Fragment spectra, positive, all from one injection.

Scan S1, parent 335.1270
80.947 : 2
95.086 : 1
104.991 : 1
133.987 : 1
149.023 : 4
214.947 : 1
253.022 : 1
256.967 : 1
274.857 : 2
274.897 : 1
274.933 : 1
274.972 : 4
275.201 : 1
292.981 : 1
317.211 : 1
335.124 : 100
Tentative composition C19H20NaO4+. This ion alone may not settle the call. RT 663 s.

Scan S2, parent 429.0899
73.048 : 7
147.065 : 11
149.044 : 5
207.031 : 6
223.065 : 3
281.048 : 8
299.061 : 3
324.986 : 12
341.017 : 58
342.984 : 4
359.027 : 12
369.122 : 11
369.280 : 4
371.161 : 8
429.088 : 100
Likely siloxane background ion. Estimated probability 0.95. RT 637 s.

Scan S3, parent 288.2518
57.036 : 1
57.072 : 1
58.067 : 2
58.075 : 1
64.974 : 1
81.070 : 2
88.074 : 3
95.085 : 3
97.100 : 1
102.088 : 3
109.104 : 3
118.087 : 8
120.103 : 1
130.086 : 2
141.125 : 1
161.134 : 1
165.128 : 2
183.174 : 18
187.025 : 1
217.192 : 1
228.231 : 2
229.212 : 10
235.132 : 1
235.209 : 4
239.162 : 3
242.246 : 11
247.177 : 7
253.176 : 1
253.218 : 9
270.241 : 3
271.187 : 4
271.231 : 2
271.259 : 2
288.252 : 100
Tentative composition C16H34NO3+. This scan alone may not settle the call. RT 44 s.

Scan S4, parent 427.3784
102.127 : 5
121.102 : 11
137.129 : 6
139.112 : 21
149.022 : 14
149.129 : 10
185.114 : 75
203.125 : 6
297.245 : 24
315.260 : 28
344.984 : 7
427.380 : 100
Fragments with one fitting formula: 139.112 C9H15O+, 121.102 C9H13+, 102.127 C6H16N+. No confident formula. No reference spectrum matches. RT 406 s.

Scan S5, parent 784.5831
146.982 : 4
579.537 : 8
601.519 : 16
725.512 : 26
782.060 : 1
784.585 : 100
Tentative composition C42H84NNaO8P+. Likely class: Glycerophospholipids. Estimated probability 0.63. RT 451 s.
Annotated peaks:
- 784.585 = C42H84NNaO8P+ (precursor)
- 146.982 = C2H5NaO4P+

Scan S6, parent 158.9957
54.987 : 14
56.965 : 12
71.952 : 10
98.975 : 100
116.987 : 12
Likely inorganic or metal-containing ion. Estimated probability 0.80. RT 214 s.

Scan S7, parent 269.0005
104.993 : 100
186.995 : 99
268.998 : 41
Reads as salt cluster ion (C6H9O6Na4+). Estimated probability 0.97. RT 23 s.

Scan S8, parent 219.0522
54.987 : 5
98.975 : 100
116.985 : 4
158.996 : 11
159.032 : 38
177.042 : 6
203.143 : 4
Likely metal adduct ion. Estimated probability 0.60. RT 82 s.

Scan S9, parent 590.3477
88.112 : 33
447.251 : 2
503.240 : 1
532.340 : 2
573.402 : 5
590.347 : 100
Fragments with one fitting formula: 88.112 C5H14N+. Tentative formulas, best first: C29H53NO9P+ (score 0.30, explains 72%); C36H48NO6+ (score 0.09, explains 72%). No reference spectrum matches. RT 104 s.

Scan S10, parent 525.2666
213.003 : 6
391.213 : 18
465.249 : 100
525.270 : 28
Tentative formulas, best first: C27H41O10+ (score 0.09, explains 95%). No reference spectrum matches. RT 194 s.

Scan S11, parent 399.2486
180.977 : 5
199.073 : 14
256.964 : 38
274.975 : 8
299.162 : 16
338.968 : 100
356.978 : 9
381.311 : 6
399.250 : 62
Tentative composition C18H40O7P+. RT 138 s.

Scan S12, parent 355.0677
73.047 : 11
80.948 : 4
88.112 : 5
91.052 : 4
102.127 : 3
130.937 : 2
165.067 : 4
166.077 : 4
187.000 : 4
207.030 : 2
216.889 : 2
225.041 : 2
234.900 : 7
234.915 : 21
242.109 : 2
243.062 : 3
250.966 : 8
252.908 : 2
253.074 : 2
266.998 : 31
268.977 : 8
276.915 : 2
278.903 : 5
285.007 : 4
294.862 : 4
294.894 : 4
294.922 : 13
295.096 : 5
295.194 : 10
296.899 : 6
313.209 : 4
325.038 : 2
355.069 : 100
Likely siloxane background ion. Estimated probability 0.95. RT 735 s.

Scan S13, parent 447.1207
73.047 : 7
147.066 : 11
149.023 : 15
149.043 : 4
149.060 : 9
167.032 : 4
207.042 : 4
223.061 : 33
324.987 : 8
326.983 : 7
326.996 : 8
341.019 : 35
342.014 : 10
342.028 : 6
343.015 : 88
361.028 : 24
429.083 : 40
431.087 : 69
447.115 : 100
Likely metal adduct ion. Estimated probability 0.56. RT 406 s.

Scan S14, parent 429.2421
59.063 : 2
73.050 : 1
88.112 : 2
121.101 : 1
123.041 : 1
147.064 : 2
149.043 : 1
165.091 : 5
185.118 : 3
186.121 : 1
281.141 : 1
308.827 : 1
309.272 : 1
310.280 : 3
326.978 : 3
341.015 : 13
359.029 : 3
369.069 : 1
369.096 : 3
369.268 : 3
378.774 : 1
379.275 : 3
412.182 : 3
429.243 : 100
Fragments with one fitting formula: 121.101 C9H13+, 88.112 C5H14N+. No confident formula. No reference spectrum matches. RT 400 s.

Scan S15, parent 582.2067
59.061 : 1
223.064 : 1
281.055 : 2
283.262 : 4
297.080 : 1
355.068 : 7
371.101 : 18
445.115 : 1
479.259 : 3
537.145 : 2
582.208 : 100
Likely siloxane background ion. Estimated probability 0.95. RT 181 s.

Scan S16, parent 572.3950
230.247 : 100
Tentative formulas, best first: C34H54NO6+ (score 0.17, explains 72%). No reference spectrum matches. RT 63 s.

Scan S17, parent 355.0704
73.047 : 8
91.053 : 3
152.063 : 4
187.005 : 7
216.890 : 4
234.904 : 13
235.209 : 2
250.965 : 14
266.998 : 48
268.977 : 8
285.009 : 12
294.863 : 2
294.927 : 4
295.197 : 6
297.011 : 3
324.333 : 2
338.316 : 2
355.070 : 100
Likely siloxane background ion. Estimated probability 0.95. RT 180 s.

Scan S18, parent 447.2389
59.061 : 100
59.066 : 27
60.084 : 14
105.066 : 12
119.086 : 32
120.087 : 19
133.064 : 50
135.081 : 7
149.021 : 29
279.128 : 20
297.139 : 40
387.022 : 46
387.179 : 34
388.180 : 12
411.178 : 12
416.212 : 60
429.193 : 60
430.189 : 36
Fragments with one fitting formula: 119.086 C9H11+, 59.061 C2H7N2+. No confident formula. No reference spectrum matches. RT 39 s.

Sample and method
Sample metadata: run type: standard; material: lipid standards
Study: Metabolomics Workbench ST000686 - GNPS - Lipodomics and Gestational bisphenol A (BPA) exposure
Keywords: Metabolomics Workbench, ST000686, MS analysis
